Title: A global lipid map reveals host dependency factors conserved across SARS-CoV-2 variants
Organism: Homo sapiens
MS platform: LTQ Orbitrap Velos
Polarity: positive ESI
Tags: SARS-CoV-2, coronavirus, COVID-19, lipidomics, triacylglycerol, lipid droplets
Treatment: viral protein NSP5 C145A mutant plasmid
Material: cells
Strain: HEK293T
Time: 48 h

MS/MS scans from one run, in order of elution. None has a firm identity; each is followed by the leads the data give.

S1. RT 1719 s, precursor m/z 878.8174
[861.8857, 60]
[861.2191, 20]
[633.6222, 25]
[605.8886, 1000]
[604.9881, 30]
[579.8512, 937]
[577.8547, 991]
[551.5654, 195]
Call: Tentative composition C55H108NO6+. Some main peaks are unassigned, so the spectrum may be mixed.

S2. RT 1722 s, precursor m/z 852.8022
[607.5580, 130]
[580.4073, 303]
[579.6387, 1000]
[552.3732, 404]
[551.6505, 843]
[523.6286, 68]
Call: Tentative composition C53H106NO6+.

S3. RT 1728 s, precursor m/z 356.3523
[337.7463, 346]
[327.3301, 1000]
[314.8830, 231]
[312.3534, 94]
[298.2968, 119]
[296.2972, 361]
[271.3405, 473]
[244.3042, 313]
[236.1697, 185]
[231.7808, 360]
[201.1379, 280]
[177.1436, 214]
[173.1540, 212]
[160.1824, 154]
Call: Tentative composition C22H46NO2+. Some main peaks are unassigned, so the spectrum may be mixed.

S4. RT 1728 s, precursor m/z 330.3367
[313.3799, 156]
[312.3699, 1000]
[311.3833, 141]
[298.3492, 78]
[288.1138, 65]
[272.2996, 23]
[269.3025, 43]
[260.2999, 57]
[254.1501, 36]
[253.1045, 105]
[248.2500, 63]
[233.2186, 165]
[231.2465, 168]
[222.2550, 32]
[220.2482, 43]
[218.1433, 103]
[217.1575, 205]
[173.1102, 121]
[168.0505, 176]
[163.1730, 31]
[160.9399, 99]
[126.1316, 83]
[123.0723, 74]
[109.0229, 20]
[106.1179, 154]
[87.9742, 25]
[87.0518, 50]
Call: Tentative composition C20H44NO2+. Some main peaks are unassigned, so the spectrum may be mixed.

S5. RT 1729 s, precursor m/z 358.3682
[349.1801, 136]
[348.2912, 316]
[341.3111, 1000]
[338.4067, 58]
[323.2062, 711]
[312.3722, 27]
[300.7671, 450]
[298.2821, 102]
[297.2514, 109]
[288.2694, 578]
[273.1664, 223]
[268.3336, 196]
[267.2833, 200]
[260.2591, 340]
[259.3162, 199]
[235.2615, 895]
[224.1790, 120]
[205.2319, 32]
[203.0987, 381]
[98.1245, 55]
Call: Composition C22H48NO2+; not identified further.

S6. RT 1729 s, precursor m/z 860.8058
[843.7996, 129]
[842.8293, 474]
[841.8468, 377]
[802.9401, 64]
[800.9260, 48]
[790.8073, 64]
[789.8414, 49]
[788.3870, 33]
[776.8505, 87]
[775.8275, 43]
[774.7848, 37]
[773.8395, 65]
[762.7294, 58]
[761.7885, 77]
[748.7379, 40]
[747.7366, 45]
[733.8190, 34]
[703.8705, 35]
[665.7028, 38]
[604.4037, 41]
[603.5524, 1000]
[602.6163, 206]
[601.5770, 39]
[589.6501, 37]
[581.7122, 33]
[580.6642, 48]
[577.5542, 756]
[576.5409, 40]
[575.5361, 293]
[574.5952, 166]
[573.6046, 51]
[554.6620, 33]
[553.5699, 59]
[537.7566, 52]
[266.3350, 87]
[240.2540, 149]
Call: Tentative composition C55H106NO5+.

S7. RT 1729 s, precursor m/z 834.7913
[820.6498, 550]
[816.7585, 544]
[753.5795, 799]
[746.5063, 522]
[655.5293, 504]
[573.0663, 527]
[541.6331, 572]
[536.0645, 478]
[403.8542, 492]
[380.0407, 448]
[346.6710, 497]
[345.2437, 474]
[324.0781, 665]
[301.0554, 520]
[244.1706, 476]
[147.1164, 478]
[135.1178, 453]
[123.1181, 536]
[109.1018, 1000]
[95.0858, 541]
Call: Tentative composition C53H104NO5+.

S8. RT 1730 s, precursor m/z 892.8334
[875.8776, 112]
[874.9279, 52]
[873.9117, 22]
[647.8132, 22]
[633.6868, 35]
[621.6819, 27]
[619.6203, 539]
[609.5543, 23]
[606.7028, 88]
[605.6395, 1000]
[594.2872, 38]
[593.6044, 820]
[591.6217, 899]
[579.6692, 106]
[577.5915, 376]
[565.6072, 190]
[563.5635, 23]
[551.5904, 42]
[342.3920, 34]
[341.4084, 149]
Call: Composition C56H110NO6+; not identified further. This scan alone may not settle the call.

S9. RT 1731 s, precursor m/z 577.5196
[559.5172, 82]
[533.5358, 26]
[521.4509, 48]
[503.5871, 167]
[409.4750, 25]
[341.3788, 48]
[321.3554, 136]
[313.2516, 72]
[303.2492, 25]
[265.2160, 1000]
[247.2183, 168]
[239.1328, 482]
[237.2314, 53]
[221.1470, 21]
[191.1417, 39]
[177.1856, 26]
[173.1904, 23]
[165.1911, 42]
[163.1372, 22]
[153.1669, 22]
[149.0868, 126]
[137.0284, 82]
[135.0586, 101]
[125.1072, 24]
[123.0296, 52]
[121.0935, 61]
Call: Tentative composition C37H69O4+.

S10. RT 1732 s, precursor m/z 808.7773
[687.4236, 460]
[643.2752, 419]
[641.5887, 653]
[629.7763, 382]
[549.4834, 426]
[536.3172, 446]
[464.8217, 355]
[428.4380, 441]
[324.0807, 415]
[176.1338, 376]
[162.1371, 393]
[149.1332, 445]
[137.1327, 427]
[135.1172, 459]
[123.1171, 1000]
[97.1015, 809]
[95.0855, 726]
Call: Tentative composition C51H102NO5+.

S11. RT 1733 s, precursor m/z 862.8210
[668.3657, 303]
[563.5045, 347] C36H67O4+
[513.8365, 278]
[394.1299, 261]
[392.8596, 254]
[373.0266, 335]
[371.7385, 275]
[370.4305, 296]
[349.1395, 273]
[285.9880, 349]
[264.9881, 290]
[206.1606, 292]
[205.1968, 311]
[179.1404, 291]
[163.1484, 491] C12H19+
[161.1324, 283] C12H17+
[157.0586, 261]
[149.1326, 285] C11H17+
[141.9907, 285]
[137.9626, 275]
[137.1322, 719] C10H17+
[135.1164, 463] C10H15+
[134.0415, 272]
[123.1169, 1000] C9H15+
[121.9260, 291]
[121.1009, 284] C9H13+
[117.8846, 232]
[114.8375, 256]
[111.1168, 629] C8H15+
[109.1010, 820] C8H13+
[102.0575, 290]
[97.1011, 945] C7H13+
[95.0854, 738] C7H11+
Call: Tentative composition C55H108NO5+.

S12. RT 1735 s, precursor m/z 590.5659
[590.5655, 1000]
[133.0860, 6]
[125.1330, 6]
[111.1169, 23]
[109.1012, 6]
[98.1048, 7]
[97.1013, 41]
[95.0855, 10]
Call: Formula candidates: C42H72N+ (score 0.84, explains 79%). Assuming C42H72N+: peaks explained: 125.1330 C9H17+, 111.1169 C8H15+, 109.1012 C8H13+, 97.1013 C7H13+, 95.0855 C7H11+.

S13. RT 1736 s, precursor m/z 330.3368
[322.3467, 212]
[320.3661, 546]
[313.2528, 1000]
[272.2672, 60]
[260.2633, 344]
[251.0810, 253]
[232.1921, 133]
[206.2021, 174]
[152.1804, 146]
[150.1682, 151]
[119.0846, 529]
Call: Tentative composition C20H44NO2+. Some main peaks are unassigned, so the spectrum may be mixed.

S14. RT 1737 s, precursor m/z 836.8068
[664.8459, 483]
[654.5935, 444]
[596.9034, 436]
[474.7433, 446]
[436.4131, 413]
[422.7928, 447]
[364.3331, 445]
[294.0063, 460]
[247.9868, 412]
[177.1646, 488] C13H21+
[167.9944, 849]
[151.1490, 410] C11H19+
[137.1332, 901] C10H17+
[135.1177, 762] C10H15+
[133.0305, 415]
[123.1172, 1000] C9H15+
[109.1018, 893] C8H13+
[97.1016, 663] C7H13+
[95.0858, 681] C7H11+
Call: Tentative composition C53H106NO5+.

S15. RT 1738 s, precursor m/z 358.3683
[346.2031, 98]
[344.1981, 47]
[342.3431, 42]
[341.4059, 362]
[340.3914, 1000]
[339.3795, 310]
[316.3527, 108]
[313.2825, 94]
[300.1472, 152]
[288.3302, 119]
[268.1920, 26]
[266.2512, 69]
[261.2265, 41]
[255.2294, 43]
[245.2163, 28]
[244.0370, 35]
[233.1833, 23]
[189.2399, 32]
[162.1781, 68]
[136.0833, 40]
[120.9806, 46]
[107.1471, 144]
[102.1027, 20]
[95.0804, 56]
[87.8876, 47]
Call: Tentative composition C22H48NO2+. Some main peaks are unassigned, so the spectrum may be mixed.

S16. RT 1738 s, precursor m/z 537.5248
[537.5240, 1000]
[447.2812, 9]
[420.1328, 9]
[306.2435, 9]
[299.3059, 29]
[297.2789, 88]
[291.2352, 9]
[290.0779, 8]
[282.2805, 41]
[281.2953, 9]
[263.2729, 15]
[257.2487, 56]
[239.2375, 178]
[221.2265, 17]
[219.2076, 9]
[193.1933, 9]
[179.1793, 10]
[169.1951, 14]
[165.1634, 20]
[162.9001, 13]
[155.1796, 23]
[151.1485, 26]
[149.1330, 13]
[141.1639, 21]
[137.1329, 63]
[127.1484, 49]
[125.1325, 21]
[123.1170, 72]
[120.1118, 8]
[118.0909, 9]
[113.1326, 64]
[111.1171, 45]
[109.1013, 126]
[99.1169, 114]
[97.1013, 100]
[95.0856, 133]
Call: Formula candidates: C35H69O3+ (score 0.86, explains 92%). If right, neutral C35H68O3, [M+H]+. Assuming C35H69O3+: peaks explained: 297.2789 C19H37O2+, 263.2729 C19H35+, 257.2487 C16H33O2+, 239.2375 C16H31O+, 221.2265 C16H29+, 179.1793 C13H23+, 169.1951 C12H25+, 165.1634 C12H21+, 155.1796 C11H23+, 151.1485 C11H19+, 149.1330 C11H17+, 141.1639 C10H21+, 137.1329 C10H17+, 127.1484 C9H19+, 125.1325 C9H17+, 123.1170 C9H15+, 113.1326 C8H17+, 111.1171 C8H15+, 109.1013 C8H13+, 99.1169 C7H15+, 97.1013 C7H13+, 95.0856 C7H11+.
